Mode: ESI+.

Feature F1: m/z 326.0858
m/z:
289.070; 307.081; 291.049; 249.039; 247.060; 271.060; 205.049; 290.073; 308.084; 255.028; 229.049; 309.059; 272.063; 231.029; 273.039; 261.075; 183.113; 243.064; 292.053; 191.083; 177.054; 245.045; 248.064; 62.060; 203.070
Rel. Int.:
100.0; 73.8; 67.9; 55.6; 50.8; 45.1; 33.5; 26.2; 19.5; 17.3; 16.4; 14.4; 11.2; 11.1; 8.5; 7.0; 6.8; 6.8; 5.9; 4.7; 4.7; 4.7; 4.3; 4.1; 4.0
C14H16NO8+; most likely C14H12O8 as [M+NH4]+. No structure assigned. Much of the strong signal is not assigned to this ion. Eluted at 2.6 min.

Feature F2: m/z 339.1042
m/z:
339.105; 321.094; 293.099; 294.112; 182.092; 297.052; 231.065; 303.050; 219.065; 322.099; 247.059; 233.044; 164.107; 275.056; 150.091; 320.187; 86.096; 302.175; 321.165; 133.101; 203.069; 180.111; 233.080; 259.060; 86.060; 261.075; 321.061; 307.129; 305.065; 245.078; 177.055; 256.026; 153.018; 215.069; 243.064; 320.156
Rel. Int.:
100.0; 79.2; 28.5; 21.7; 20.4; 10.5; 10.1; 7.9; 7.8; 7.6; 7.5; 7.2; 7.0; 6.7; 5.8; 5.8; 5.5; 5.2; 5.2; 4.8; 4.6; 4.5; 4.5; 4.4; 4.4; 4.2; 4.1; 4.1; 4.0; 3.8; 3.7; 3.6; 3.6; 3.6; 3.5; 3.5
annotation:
C14H20NaO8+ (precursor); C14H18NaO7+ (loss of H2O); C13H18NaO6+ (loss of CH2O2); -; -; -; C13H11O4+; -; C12H11O4+; -; C13H11O5+ (loss of CH9NaO3); C12H9O5+; -; -; -; -; -; -; -; C10H13+; C12H11O3+; -; C13H13O4+; -; -; C14H13O5+ (loss of H7NaO3); -; -; -; C12H14NaO4+ (loss of C2H6O4); C10H9O3+; -; C7H5O4+; C13H11O3+; C14H11O4+ (loss of H9NaO4); -
Best ion formula, uncertain: C14H20NaO8+. (p = 0.84). Eluted at 3.2 min.

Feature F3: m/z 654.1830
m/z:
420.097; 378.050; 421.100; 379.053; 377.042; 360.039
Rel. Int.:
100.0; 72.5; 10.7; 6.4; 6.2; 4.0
Candidate ion formulas, none certain: C36H29N3NaO8+ (score 0.43, explains 97%). Eluted at 3.4 min.

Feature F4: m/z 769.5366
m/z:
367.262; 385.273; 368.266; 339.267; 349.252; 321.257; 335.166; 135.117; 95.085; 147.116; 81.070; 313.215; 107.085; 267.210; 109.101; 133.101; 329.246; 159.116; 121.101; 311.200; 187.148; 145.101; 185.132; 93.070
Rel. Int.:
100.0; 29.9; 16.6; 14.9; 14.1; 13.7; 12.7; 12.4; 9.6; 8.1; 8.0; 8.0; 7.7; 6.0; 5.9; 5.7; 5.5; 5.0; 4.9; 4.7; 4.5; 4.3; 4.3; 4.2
By mass alone: 147.116 C11H15+, 135.117 C10H15+, 133.101 C10H13+, 109.101 C8H13+, 107.085 C8H11+, 95.085 C7H11+, 81.070 C6H9+. Eluted at 6.0 min.

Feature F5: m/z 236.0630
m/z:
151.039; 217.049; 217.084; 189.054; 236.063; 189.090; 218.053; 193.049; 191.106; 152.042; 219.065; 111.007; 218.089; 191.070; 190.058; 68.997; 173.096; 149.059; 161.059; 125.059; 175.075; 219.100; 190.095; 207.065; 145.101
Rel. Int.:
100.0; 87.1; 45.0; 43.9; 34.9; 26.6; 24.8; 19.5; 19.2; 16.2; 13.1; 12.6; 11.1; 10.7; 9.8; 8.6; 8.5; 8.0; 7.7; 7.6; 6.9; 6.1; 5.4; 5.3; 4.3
C12H11O5+; most likely C12H10O5 as [M+H]+. No structure assigned. The selected precursor is its M+1 isotope peak. (p = 0.80). Eluted at 3.0 min.

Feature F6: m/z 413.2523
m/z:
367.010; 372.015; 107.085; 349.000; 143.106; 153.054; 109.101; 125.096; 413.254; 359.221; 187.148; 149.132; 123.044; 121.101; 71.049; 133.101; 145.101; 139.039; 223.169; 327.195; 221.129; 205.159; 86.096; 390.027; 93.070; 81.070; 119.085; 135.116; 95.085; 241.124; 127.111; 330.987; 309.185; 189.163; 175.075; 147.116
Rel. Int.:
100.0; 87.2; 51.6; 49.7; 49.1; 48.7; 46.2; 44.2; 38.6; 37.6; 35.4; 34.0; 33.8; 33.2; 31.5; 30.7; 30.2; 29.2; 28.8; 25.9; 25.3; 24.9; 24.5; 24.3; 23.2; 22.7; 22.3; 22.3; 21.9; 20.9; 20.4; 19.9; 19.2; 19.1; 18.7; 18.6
Losses from the precursor: 3 H2O to 359.221. By mass alone: 153.054 C8H9O3+, 149.132 C11H17+, 147.116 C11H15+, 145.101 C11H13+, 143.106 C8H15O2+, 139.039 C7H7O3+, 135.116 C10H15+, 133.101 C10H13+, 127.111 C8H15O+, 125.096 C8H13O+, 123.044 C7H7O2+, 119.085 C9H11+, 109.101 C8H13+, 107.085 C8H11+, 95.085 C7H11+, 93.070 C7H9+, 86.096 C5H12N+, 81.070 C6H9+, 71.049 C4H7O+. Commonly read as 86.096 (leucine or isoleucine immonium), though other structures fit. Eluted at 3.4 min.

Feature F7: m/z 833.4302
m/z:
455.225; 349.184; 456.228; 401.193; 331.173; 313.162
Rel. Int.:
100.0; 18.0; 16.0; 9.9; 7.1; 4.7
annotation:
-; C14H30NaO8+; -; C21H30NaO6+; C14H28NaO7+; C14H26NaO6+
Best ion formula, uncertain: C42H66NaO15+. (p = 0.51). Eluted at 4.2 min.

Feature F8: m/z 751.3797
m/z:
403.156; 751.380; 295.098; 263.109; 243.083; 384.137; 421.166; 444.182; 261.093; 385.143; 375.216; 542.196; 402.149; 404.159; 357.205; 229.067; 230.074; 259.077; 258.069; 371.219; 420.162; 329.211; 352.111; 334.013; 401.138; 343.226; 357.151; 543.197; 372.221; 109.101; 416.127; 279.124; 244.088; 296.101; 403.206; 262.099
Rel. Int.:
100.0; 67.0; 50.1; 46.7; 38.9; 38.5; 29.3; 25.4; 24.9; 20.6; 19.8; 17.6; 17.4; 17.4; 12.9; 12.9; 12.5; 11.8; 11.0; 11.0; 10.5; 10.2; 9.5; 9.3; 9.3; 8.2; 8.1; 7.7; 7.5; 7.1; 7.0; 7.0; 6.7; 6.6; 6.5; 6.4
By mass alone: 109.101 C8H13+. Eluted at 5.6 min.

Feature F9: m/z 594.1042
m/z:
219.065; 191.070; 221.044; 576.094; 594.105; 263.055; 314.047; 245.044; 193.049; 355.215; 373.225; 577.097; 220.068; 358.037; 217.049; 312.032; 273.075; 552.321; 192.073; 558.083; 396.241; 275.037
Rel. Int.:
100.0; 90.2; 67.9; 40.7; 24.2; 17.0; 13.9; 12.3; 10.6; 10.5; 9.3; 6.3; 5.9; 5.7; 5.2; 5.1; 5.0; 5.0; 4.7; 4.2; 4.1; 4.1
Candidate ion formulas, none certain: C20H24N3O18+ (score 0.22, explains 83%). Losses from the precursor: H2O to 576.094. Eluted at 6.2 min.

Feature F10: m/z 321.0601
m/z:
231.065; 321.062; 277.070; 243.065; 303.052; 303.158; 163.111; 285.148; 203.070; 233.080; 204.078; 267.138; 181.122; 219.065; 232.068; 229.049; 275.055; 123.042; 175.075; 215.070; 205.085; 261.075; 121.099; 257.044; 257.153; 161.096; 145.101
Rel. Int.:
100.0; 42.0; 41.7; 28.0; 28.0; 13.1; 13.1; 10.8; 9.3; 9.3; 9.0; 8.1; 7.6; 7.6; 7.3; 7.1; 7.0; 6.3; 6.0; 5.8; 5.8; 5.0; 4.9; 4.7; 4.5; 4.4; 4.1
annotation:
C13H11O4+ (loss of C2H2O4); C15H13O8+ (precursor); C14H13O6+ (loss of CO2); C14H11O4+ (loss of CH2O4); -; -; -; -; C12H11O3+; C13H13O4+ (loss of C2O4); -; -; -; C12H11O4+; -; C13H9O4+ (loss of C2H4O4); C14H11O6+ (loss of CH2O2); -; C11H11O2+; C13H11O3+; C12H13O3+; -; -; C14H9O5+ (loss of CH2O2 + H2O); -; -; -
Tentatively alternarian acid, COc1cc(O)c(C(=O)O)c(-c2c(C)cc(C(=O)O)oc2=O)c1 or a related isomer (C15H12O8, [M+H]+). (p = 0.54). Eluted at 5.3 min.
Ranked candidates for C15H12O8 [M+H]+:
- 0.10 alternarian acid, COc1cc(O)c(C(=O)O)c(-c2c(C)cc(C(=O)O)oc2=O)c1
- 0.05 Alternatain B, COc1cc(O)c(C(=O)O)c(-c2cc(=O)oc(C(=O)O)c2C)c1
- 0.85 other

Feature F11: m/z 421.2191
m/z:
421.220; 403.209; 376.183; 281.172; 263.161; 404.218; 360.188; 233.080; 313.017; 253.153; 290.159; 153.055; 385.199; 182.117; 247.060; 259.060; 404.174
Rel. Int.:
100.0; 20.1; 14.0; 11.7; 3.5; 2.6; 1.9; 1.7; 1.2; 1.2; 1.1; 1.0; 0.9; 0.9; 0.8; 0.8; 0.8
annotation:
C21H34NaO7+ (precursor); C21H32NaO6+ (loss of H2O); -; C14H26NaO4+; C14H24NaO3+; -; -; -; -; -; -; C8H9O3+; -; -; -; -; -
Best ion formula, uncertain: C21H34NaO7+. (p = 0.81). Eluted at 3.0 min.

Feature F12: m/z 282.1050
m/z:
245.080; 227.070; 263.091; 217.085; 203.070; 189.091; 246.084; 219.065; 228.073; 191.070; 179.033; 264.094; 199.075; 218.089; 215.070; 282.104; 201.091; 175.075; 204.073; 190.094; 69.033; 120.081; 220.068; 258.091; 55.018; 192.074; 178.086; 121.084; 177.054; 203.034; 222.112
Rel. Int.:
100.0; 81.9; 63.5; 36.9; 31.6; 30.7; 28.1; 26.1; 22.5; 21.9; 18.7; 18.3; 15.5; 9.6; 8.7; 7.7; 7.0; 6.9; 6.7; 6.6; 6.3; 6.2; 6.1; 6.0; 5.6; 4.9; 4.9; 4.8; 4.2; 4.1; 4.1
By mass alone: 69.033 C4H5O+, 55.018 C3H3O+. Eluted at 3.0 min.

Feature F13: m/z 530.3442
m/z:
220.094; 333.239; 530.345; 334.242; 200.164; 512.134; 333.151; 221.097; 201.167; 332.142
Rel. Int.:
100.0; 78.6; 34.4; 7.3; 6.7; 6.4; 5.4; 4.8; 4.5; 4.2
Candidate ion formulas, none certain: C29H49NNaO6+ (score 0.23, explains 64%). Eluted at 6.6 min.

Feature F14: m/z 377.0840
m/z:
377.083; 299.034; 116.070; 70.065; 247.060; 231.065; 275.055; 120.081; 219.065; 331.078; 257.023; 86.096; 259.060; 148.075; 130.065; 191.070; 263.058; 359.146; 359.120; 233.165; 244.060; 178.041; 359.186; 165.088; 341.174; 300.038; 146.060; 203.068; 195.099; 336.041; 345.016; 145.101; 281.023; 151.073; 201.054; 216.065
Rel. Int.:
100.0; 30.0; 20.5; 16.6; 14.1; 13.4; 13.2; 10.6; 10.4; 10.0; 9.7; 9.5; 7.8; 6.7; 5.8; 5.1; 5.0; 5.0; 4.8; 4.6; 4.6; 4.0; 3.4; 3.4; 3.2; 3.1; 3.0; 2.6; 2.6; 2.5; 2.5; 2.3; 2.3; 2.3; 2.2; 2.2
Losses from the precursor: CH2O2 to 331.078. By mass alone: 145.101 C11H13+, 130.065 C9H8N+, 120.081 C8H10N+, 116.070 C5H10NO2+, 86.096 C5H12N+, 70.065 C4H8N+. Commonly read as 130.065 (indole methylene), 120.081 (phenylalanine immonium), 86.096 (leucine or isoleucine immonium), though other structures fit. Eluted at 3.3 min.

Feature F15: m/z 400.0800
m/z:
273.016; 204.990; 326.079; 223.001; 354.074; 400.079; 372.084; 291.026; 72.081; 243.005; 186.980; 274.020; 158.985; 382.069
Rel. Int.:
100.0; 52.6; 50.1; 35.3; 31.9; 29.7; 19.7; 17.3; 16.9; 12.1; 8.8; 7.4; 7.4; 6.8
Losses from the precursor: CO to 372.084, CH2O2 to 354.074, C2H2O3 to 326.079. By mass alone: 72.081 C4H10N+. Eluted at 0.7 min.

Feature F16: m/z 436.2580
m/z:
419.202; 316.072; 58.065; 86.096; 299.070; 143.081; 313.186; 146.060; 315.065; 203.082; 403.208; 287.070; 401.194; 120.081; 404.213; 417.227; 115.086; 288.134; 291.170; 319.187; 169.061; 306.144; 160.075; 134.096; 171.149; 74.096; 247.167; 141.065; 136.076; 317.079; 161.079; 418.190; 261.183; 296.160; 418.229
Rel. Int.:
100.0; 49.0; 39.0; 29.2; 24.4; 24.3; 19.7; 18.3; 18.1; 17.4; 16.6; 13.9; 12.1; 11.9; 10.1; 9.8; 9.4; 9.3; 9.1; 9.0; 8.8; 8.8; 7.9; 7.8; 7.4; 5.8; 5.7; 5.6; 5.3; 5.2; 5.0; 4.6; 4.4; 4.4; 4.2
By mass alone: 171.149 C9H19N2O+, 169.061 C7H9N2O3+, 143.081 C6H11N2O2+, 141.065 C6H9N2O2+, 136.076 C8H10NO+, 134.096 C9H12N+, 120.081 C8H10N+, 115.086 C5H11N2O+, 86.096 C5H12N+, 74.096 C4H12N+, 58.065 C3H8N+. Commonly read as 86.096 (leucine or isoleucine immonium), though other structures fit. Eluted at 3.8 min.

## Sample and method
Source: Alternaria
MS platform: Q Exactive
Preparation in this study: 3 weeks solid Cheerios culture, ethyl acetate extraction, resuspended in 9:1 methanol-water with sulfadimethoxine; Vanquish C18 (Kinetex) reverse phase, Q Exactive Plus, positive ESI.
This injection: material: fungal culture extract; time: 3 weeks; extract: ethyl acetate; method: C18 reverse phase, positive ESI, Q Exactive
Study: Chemical and Genetic Fungal Diversity
